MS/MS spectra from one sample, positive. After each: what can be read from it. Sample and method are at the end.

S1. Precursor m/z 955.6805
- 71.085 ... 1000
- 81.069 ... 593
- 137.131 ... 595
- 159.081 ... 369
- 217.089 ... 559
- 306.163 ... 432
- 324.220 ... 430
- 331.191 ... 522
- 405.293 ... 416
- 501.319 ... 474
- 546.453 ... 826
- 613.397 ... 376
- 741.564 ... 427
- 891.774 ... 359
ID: By mass alone: 81.069 C6H9+, 71.085 C5H11+. No confident formula. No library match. Eluted at 785 s.

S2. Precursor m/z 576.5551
- 133.085 ... 809
- 177.106 ... 268
- 195.122 ... 1000 C8H19O5+
- 196.130 ... 149
- 353.295 ... 186
- 363.311 ... 296
- 377.329 ... 111
ID: Best ion formula, uncertain: C34H74NO5+. This scan alone may not settle the call. Estimated probability 0.72. Eluted at 799 s.
Chance of each structure for C34H70O5 [M+NH4]+: CCCCCCCCCCCCCOCCOCCOCCOCCOCCCCCCCCCCCCC (26%) | 1-[2-[2-[2-(2-decoxyethoxy)ethoxy]ethoxy]ethoxy]hexadecane, CCCCCCCCCCCCCCCCOCCOCCOCCOCCOCCCCCCCCCC (4%) | something else (70%)

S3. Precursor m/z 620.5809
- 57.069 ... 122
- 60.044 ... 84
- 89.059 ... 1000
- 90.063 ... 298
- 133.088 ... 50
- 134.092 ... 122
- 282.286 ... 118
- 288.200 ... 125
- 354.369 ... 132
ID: By mass alone: 89.059 C4H9O2+, 60.044 C2H6NO+, 57.069 C4H9+. Commonly read as 89.059 (polyethylene glycol unit), though other structures fit. No confident formula. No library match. Eluted at 785 s.

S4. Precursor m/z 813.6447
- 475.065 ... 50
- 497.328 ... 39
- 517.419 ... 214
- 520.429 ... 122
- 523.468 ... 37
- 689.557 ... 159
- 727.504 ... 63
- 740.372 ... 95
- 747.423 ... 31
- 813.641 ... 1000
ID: Best ion formula, uncertain: C45H90NaO10+. This ion alone may not settle the call. Eluted at 793 s.

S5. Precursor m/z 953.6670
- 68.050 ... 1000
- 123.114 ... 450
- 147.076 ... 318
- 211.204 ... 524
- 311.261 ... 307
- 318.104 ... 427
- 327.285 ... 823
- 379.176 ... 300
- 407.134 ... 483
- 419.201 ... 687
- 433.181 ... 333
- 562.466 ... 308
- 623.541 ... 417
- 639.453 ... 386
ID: By mass alone: 147.076 C5H11N2O3+. No confident formula. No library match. Eluted at 769 s.

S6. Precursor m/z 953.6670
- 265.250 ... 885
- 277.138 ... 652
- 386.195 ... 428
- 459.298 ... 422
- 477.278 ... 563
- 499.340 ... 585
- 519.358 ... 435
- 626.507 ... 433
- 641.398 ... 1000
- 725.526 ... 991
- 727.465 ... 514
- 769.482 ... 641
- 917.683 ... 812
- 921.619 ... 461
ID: Precursor loses HCl to 917.683. No confident formula. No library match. Eluted at 769 s.

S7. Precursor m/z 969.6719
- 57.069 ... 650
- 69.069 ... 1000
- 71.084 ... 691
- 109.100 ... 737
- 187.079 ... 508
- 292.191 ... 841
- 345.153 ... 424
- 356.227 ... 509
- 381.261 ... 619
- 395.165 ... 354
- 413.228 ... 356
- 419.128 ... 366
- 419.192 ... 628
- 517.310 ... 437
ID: By mass alone: 109.100 C8H13+, 57.069 C4H9+. No confident formula. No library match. Eluted at 794 s.

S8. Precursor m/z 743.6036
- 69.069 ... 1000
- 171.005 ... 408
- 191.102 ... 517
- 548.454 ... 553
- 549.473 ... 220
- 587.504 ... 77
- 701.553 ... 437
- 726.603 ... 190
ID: Precursor loses C3H6 to 701.553. By mass alone: 69.069 C5H9+. Formula candidates: C42H84N2O6P+, score 0.23. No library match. Eluted at 790 s.

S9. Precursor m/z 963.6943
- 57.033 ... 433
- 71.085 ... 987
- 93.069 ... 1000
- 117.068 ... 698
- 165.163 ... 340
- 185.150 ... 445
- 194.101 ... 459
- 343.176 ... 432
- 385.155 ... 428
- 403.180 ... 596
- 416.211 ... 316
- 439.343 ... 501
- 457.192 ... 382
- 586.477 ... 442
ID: By mass alone: 165.163 C12H21+, 117.068 C9H9+, 93.069 C7H9+, 71.085 C5H11+, 57.033 C3H5O+. No confident formula. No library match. Eluted at 797 s.

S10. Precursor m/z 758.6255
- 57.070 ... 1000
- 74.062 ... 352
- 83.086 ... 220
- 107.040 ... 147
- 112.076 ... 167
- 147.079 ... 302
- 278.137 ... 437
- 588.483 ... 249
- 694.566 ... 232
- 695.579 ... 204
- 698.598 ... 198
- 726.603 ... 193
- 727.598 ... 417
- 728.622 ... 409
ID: Precursor loses C2H4O2 to 698.598. By mass alone: 112.076 C6H10NO+, 57.070 C4H9+. No confident formula. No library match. Eluted at 799 s.

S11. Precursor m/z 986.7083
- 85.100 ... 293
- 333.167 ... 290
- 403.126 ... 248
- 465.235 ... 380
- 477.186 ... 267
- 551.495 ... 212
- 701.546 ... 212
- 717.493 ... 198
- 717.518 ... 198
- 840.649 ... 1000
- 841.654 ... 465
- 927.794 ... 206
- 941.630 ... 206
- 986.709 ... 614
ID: Precursor loses C6H10O4 to 840.649. By mass alone: 85.100 C6H13+. No confident formula. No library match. Eluted at 770 s.

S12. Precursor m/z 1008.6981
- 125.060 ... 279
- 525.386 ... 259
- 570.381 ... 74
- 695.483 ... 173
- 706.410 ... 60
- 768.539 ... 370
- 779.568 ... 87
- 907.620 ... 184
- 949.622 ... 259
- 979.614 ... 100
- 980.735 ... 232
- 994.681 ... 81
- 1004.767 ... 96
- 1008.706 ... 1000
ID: Precursor loses C3H9N to 949.622. By mass alone: 125.060 C7H9O2+. No confident formula. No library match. Eluted at 777 s.

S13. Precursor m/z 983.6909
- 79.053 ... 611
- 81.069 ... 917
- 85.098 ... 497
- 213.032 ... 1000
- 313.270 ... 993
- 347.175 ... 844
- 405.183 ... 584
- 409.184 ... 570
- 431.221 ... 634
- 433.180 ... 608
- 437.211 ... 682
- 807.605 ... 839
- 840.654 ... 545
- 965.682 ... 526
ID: By mass alone: 81.069 C6H9+, 79.053 C6H7+. No confident formula. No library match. Eluted at 801 s.

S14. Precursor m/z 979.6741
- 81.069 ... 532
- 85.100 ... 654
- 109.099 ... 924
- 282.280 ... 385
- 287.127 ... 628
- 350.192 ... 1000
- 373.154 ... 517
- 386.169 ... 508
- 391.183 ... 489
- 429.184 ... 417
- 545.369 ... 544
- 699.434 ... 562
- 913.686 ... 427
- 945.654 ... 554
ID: By mass alone: 85.100 C6H13+, 81.069 C6H9+. No confident formula. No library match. Eluted at 789 s.

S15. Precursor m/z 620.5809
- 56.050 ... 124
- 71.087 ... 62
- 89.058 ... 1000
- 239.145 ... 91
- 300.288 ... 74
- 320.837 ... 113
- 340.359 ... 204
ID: By mass alone: 89.058 C4H9O2+, 56.050 C3H6N+. Commonly read as 89.058 (polyethylene glycol unit), though other structures fit. No confident formula. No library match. Eluted at 779 s.

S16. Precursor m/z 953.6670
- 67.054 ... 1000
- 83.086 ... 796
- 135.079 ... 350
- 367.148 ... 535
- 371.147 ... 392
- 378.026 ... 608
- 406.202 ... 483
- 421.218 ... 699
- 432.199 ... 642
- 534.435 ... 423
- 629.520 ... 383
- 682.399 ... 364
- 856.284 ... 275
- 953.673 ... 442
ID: By mass alone: 83.086 C6H11+, 67.054 C5H7+. No confident formula. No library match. Eluted at 776 s.

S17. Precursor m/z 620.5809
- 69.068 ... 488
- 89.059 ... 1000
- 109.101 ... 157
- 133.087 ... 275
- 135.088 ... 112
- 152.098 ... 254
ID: By mass alone: 109.101 C8H13+, 89.059 C4H9O2+. Commonly read as 89.059 (polyethylene glycol unit), though other structures fit. No confident formula. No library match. Eluted at 784 s.

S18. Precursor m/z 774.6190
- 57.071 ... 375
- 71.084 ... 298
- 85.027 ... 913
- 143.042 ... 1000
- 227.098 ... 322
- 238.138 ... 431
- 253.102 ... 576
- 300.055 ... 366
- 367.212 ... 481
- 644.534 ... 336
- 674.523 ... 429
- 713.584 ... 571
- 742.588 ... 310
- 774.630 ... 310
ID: Precursor loses CH4O to 742.588. By mass alone: 85.027 C4H5O2+, 71.084 C5H11+. No confident formula. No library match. Eluted at 774 s.

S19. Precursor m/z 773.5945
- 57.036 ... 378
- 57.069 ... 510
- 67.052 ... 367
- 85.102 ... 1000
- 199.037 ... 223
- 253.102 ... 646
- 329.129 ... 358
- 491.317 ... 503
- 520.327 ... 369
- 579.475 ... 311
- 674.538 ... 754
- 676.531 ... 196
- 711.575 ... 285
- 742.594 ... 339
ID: By mass alone: 85.102 C6H13+, 57.069 C4H9+. No confident formula. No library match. Eluted at 773 s.

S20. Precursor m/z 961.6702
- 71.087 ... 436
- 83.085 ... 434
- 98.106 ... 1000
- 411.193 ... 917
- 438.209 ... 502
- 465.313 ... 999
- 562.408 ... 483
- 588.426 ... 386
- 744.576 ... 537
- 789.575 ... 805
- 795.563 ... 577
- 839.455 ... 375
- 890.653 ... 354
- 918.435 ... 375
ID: By mass alone: 83.085 C6H11+. No confident formula. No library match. Eluted at 798 s.

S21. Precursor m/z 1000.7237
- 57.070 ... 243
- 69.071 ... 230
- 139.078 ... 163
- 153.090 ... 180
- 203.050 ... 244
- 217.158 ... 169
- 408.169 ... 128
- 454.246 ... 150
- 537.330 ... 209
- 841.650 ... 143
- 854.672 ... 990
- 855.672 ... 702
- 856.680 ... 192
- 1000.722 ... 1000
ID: By mass alone: 57.070 C4H9+. No confident formula. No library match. Eluted at 791 s.

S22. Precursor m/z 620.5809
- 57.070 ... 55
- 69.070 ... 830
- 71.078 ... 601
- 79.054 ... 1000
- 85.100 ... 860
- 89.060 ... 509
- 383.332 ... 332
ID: By mass alone: 89.060 C4H9O2+, 85.100 C6H13+, 79.054 C6H7+, 69.070 C5H9+, 57.070 C4H9+. Commonly read as 89.060 (polyethylene glycol unit), though other structures fit. No confident formula. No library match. Eluted at 785 s.

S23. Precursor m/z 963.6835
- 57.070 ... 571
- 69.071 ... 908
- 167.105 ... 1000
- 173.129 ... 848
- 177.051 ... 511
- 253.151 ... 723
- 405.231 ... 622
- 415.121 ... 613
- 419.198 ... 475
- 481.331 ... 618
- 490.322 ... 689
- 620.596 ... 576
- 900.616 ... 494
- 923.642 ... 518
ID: By mass alone: 57.070 C4H9+. No confident formula. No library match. Eluted at 778 s.

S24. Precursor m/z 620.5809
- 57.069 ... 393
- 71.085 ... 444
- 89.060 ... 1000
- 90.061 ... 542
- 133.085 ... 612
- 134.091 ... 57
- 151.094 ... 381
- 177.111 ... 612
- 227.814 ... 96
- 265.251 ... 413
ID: By mass alone: 89.060 C4H9O2+, 71.085 C5H11+. Commonly read as 89.060 (polyethylene glycol unit), though other structures fit. No confident formula. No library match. Eluted at 782 s.

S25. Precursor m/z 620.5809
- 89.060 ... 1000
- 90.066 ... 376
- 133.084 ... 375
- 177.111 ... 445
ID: Best ion formula, uncertain: C36H78NO6+. Estimated probability 0.51. Eluted at 781 s.

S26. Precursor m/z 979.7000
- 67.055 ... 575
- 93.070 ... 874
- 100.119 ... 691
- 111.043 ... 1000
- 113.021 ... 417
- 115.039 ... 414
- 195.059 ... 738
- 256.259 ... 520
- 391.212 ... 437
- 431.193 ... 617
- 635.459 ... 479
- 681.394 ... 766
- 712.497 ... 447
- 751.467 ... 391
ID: By mass alone: 115.039 C5H7O3+, 93.070 C7H9+. No confident formula. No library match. Eluted at 775 s.

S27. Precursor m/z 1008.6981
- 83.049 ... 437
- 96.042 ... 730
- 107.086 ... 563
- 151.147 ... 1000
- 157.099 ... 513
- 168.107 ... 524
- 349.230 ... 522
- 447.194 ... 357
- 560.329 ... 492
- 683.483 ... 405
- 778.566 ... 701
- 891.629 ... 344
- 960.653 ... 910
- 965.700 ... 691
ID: By mass alone: 151.147 C11H19+, 83.049 C5H7O+. No confident formula. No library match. Eluted at 777 s.

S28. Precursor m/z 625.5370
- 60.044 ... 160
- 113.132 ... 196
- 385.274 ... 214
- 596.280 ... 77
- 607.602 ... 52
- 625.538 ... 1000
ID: By mass alone: 113.132 C8H17+, 60.044 C2H6NO+. No confident formula. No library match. Eluted at 782 s.

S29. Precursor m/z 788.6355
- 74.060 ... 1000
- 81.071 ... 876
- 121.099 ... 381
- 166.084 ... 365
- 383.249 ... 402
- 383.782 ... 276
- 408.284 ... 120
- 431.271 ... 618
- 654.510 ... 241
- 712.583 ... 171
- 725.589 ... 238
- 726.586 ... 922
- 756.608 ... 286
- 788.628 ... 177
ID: Best ion formula, uncertain: C46H87NNaO7+. This ion alone may not settle the call. Eluted at 768 s.

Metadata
Source: Tunicata
Instrument: 6545 Q-TOF LC/MS
Preparation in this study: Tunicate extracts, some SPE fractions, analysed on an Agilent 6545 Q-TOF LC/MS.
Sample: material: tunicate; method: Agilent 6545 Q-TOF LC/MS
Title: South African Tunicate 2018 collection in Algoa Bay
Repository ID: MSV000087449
